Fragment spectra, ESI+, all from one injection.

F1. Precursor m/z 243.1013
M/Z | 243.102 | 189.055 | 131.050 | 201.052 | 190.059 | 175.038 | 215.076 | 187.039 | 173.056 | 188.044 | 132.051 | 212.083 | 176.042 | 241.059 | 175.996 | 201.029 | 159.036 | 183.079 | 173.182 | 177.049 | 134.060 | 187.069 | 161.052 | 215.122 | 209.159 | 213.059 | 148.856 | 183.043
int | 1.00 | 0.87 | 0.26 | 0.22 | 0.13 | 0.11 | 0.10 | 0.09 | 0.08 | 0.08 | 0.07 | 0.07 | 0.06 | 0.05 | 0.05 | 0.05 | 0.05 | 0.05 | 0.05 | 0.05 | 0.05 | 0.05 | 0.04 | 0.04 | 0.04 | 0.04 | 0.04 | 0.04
label | precursor | C11H9O3+ | - | - | - | C10H7O3+ | - | C11H7O3+ | - | - | - | - | - | - | - | - | - | - | - | - | - | - | - | - | - | - | - | C12H7O2+
Annotation: Composition C15H15O3+; not identified further. Class: Coumarins and derivatives. Observed at 604 s.
Chance of each structure for C15H16O4 [M+H-H2O]+: 0.22 Auraptenol, C=C(C)C(O)Cc1c(OC)ccc2ccc(=O)oc12 | 0.78 other

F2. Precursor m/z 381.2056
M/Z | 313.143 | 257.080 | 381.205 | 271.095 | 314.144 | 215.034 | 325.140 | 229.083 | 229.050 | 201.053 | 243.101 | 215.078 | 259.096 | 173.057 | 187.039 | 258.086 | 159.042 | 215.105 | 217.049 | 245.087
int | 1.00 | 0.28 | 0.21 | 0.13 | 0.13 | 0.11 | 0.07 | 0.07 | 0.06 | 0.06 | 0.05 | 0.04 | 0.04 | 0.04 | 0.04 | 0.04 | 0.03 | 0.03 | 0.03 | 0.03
label | C19H21O4+ | C15H13O4+ | precursor | C16H15O4+ | - | C12H7O4+ | - | - | C13H9O4+ | - | C15H15O3+ | - | C15H15O4+ | - | - | - | - | - | - | -
Annotation: Ion C24H29O4+, likely [M+H]+ of C24H28O4; structure open. Observed at 605 s.
Chance of each structure for C24H28O4 [M+H]+: 0.48 Ponfolin, C=CC(C)(C)Oc1c2c(c(C(C)(C)C=C)c3oc(=O)ccc13)OC(C)(C)C=C2 | 0.06 Clausarin, C=CC(C)(C)c1cc2c(O)c3c(c(C(C)(C)C=C)c2oc1=O)OC(C)(C)C=C3 | 0.46 other

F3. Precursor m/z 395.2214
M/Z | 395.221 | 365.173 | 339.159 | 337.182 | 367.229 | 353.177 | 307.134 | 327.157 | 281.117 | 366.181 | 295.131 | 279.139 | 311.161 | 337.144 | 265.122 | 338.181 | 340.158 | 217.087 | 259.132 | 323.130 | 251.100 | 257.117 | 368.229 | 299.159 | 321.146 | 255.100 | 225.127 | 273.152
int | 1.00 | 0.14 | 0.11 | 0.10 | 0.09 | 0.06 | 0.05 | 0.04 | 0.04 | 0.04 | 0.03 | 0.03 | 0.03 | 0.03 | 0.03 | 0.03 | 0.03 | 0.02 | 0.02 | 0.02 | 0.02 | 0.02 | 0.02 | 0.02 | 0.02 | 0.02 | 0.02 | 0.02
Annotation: Ion C25H31O4+, likely [M+H]+ of C25H30O4; structure open. Observed at 610 s.

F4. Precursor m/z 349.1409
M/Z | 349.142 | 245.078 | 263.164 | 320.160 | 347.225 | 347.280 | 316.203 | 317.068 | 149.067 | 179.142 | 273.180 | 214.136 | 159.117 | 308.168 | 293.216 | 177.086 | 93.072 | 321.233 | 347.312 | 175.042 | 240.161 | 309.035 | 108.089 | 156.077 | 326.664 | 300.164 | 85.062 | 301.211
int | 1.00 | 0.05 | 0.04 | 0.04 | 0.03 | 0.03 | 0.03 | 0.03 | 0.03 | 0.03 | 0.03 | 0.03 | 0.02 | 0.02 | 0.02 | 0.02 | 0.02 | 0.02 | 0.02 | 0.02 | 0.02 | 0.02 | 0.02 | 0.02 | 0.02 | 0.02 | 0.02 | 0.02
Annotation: Best ion formula, uncertain: C20H22NaO4+. This scan alone may not settle the call. Observed at 613 s.

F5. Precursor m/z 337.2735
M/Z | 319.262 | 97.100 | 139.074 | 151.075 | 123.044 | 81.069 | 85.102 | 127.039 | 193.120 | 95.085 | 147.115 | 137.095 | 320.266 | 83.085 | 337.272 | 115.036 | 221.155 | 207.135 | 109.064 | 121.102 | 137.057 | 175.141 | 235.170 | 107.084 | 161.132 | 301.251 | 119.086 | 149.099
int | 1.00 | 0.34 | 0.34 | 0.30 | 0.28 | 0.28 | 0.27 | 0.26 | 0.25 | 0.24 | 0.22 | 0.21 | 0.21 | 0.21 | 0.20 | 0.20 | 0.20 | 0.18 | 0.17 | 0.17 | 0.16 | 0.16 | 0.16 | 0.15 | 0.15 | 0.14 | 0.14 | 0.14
label | C21H35O2+ | C7H13+ | C8H11O2+ | C9H11O2+ | C7H7O2+ | C6H9+ | - | C6H7O3+ | - | C7H11+ | - | C9H13O+ | - | C6H11+ | precursor | - | - | - | C7H9O+ | - | - | - | C15H23O2+ | - | C12H17+ | C21H33O+ | - | -
Annotation: Ion C21H37O3+, likely [M+H]+ of C21H36O3; structure open. Observed at 614 s.

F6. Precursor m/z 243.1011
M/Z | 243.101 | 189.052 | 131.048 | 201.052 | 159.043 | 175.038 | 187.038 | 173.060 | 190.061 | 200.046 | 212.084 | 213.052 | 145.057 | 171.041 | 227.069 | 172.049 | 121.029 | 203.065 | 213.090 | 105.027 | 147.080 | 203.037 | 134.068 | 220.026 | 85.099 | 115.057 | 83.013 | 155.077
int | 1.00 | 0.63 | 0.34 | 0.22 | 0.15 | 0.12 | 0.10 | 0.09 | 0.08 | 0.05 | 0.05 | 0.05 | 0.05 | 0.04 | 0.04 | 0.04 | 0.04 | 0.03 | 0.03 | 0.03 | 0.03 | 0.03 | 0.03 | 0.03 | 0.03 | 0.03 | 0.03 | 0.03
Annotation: Composition C15H15O3+; not identified further. This scan alone may not settle the call. Observed at 614 s.

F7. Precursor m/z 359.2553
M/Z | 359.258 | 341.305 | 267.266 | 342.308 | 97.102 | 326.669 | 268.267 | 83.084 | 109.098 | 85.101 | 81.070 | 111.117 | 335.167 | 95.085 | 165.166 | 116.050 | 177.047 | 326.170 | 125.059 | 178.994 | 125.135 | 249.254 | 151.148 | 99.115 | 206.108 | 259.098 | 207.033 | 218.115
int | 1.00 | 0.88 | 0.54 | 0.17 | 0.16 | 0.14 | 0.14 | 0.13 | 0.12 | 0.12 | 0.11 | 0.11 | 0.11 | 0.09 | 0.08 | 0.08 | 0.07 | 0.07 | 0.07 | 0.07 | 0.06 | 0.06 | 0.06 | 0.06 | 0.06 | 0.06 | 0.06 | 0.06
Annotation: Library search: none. Formula: undetermined. Low-mass fragments fit 151.148 C11H19+, 111.117 C8H15+, 95.085 C7H11+, 85.101 C6H13+, 81.070 C6H9+. Observed at 614 s.

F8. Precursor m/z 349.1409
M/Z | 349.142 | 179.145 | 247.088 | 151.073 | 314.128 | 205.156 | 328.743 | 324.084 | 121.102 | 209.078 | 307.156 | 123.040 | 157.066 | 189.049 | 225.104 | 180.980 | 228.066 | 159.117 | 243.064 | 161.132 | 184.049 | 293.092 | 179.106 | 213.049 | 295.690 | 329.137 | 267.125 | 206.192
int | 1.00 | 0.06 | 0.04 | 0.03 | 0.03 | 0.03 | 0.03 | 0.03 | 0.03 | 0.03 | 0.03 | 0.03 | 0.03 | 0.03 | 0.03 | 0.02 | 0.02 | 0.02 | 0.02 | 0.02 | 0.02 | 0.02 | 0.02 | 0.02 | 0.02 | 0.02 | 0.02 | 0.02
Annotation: Best ion formula, uncertain: C20H22NaO4+. This scan alone may not settle the call. Observed at 615 s.

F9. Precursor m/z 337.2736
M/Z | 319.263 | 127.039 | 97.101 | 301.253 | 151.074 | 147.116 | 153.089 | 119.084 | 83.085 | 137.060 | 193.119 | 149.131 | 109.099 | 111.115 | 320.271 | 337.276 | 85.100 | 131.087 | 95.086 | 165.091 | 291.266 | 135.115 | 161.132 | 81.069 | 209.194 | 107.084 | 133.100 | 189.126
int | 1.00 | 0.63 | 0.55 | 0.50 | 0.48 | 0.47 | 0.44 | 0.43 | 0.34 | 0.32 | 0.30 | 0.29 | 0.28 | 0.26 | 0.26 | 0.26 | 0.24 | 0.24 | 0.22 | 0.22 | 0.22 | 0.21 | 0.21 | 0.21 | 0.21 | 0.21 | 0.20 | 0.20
label | C21H35O2+ | C6H7O3+ | C7H13+ | C21H33O+ | C9H11O2+ | C11H15+ | - | - | C6H11+ | C8H9O2+ | - | - | - | - | C21H36O2+• | precursor | C6H13+ | - | C7H11+ | C10H13O2+ | C20H35O+ | - | C12H17+ | C6H9+ | - | - | - | -
Annotation: Tentatively Pregnanetriol, CC(O)C1(O)CCC2C3CCC4CC(O)CCC4(C)C3CCC21C (C21H36O3, [M+H]+). Observed at 616 s.
Chance of each structure for C21H36O3 [M+H]+: 0.58 Pregnanetriol, CC(O)C1(O)CCC2C3CCC4CC(O)CCC4(C)C3CCC21C | 0.10 CC12CC(CO)C(O)CC1CCC1C2CCC2(C)C1CCC2(C)O | 0.06 COC1CC2C3CC(OC)C4CC(O)CCC4(C)C3CCC2(C)C1 | 0.26 other

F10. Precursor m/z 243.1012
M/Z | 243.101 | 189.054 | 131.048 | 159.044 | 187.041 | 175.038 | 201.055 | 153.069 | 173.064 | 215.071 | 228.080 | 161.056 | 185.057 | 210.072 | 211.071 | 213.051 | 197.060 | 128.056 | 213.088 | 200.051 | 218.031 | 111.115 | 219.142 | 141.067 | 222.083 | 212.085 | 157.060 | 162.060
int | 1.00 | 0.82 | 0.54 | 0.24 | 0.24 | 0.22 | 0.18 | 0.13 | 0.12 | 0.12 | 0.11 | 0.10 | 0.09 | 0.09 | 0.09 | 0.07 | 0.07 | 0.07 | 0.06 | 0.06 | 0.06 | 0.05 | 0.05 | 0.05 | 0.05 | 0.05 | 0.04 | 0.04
label | precursor | C11H9O3+ | C9H7O+ | C10H7O2+ | - | C10H7O3+ | C12H9O3+ | C12H9+ | - | - | - | - | - | - | - | - | - | - | - | - | - | - | - | - | - | - | - | -
Annotation: Composition C15H15O3+; not identified further. This scan alone may not settle the call. Observed at 616 s.
Chance of each structure: 0.13 Auraptenol, C=C(C)C(O)Cc1c(OC)ccc2ccc(=O)oc12 as [M+H-H2O]+ | 0.07 Micromarin F, COc1ccc2ccc(=O)oc2c1CC=C(C)CO as [M+H-H2O]+ | 0.03 Meranzin, COc1ccc2ccc(=O)oc2c1CC(O)C(C)(C)O as [M+H-2H2O]+ | 0.03 Isomeranzin, COc1ccc2ccc(=O)oc2c1CC(=O)C(C)C as [M+H-H2O]+ | 0.74 other

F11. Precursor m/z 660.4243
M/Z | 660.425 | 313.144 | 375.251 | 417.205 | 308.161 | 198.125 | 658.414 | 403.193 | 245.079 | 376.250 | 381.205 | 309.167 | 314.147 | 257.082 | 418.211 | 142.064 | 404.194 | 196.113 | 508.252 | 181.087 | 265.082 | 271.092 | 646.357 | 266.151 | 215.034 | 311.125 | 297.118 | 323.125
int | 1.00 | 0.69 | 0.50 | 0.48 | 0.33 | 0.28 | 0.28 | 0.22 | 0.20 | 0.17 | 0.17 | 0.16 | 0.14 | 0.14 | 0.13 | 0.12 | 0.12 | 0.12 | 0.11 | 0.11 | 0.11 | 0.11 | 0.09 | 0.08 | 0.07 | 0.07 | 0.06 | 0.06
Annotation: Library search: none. Formula: undetermined. Observed at 617 s.

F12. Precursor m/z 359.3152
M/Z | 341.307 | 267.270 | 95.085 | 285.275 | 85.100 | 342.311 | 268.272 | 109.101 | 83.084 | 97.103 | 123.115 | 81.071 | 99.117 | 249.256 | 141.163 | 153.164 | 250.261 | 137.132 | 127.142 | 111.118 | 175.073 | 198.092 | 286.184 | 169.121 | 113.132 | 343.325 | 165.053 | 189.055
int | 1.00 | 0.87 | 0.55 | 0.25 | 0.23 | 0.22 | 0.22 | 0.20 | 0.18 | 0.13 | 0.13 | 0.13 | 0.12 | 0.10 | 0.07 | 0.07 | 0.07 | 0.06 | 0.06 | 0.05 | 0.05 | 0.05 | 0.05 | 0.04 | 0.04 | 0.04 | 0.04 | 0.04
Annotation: Composition C21H43O4+; not identified further. This scan alone may not settle the call. Observed at 617 s.

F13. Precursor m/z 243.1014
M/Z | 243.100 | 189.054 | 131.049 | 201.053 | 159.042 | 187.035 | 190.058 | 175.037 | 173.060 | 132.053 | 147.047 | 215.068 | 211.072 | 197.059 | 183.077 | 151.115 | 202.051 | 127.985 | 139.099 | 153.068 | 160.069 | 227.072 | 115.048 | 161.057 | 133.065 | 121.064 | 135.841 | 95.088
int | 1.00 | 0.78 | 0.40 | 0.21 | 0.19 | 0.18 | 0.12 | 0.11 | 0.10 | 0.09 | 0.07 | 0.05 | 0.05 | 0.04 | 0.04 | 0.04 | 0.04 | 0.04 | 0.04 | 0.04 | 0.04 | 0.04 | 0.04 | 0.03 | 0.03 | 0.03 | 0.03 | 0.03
label | precursor | C11H9O3+ | C9H7O+ | C12H9O3+ | - | - | - | - | C11H9O2+ | - | - | - | - | C13H9O2+ | - | - | - | - | - | - | - | - | - | - | C9H9O+ | C8H9O+ | - | -
Annotation: Composition C15H15O3+; not identified further. This scan alone may not settle the call. Observed at 618 s.

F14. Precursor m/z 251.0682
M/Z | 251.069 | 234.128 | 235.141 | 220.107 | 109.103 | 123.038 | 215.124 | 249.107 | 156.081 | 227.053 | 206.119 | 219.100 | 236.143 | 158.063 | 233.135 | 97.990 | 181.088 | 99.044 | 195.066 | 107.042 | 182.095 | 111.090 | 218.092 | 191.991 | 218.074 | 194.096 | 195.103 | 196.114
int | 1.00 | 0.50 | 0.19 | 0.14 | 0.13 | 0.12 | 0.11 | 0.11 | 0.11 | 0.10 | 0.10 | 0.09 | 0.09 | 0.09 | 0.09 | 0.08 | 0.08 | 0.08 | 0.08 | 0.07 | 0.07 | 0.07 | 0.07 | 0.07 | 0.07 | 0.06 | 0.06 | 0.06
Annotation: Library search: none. Formula: undetermined. Low-mass fragments fit 99.044 C5H7O2+. Observed at 618 s.

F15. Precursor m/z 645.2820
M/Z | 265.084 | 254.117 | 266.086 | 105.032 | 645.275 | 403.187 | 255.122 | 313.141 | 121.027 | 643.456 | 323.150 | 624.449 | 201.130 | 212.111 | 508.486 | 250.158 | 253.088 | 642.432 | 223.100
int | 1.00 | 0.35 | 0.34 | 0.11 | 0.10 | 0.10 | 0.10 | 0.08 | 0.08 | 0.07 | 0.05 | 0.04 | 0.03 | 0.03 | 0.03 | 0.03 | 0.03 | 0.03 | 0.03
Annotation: Best ion formula, uncertain: C39H42NaO7+. Another ion of the same compound would help confirm this. Observed at 618 s.

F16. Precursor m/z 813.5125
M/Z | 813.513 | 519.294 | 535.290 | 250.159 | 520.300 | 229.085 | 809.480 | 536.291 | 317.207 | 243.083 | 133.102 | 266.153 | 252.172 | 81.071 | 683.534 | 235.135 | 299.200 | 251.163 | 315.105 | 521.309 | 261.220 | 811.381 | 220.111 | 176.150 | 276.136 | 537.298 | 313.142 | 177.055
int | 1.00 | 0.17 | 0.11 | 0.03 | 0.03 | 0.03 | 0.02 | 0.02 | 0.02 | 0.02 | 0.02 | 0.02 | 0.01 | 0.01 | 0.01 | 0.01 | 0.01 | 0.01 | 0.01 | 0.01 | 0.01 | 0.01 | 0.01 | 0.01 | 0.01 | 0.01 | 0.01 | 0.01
label | precursor | C29H43O8+ | C29H43O9+ | - | - | C14H13O3+ | - | - | C18H30NaO3+ | C9H16NaO6+ | - | - | - | - | - | - | C20H27O2+ | - | - | - | C18H29O+ | - | - | - | - | - | C19H21O4+ | -
Annotation: Best ion formula, uncertain: C45H74NaO11+. This scan alone may not settle the call. Observed at 620 s.

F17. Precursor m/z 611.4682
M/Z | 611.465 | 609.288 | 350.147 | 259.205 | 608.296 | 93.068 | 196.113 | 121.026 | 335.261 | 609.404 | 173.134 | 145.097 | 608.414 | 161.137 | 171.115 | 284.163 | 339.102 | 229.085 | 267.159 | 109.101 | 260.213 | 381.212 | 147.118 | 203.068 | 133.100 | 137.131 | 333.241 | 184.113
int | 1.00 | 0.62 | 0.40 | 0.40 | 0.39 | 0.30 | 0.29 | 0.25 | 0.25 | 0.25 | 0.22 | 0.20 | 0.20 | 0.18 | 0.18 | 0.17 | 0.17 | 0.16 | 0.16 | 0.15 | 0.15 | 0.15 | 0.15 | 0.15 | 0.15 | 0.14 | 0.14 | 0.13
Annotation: Composition C39H63O5+; not identified further. This scan alone may not settle the call. Some main peaks are unassigned, so the spectrum may be mixed. Observed at 624 s.

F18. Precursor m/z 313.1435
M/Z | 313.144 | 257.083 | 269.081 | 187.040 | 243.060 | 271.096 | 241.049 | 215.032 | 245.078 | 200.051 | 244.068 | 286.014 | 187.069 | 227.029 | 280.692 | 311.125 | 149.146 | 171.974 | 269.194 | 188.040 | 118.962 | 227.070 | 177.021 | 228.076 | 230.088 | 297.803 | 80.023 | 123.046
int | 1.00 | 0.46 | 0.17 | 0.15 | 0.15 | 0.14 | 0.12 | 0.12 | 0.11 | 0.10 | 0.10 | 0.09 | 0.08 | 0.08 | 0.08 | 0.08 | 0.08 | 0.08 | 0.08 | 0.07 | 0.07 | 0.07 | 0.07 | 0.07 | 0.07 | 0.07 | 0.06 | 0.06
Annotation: Ion C19H21O4+, likely [M+H]+ of C19H20O4; structure open. Observed at 625 s.

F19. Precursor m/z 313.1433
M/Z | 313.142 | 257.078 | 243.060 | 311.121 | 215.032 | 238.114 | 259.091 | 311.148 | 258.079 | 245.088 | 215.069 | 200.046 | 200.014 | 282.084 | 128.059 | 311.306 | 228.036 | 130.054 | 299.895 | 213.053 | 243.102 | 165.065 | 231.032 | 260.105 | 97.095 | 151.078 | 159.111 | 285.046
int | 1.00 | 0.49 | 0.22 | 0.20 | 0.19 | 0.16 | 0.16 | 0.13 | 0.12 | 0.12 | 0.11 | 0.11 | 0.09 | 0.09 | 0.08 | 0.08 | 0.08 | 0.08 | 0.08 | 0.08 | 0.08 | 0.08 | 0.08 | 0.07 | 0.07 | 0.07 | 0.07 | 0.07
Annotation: Best ion formula, uncertain: C19H21O4+. Some main peaks are unassigned, so the spectrum may be mixed. Observed at 628 s.

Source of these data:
Organism or sample type: Citrus sinensis
Instrument: maXis 4G
Preparation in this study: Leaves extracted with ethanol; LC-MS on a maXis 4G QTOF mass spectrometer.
Method: maXis 4G LC-MS
Material: leaf
Extract: ethanol
Dataset: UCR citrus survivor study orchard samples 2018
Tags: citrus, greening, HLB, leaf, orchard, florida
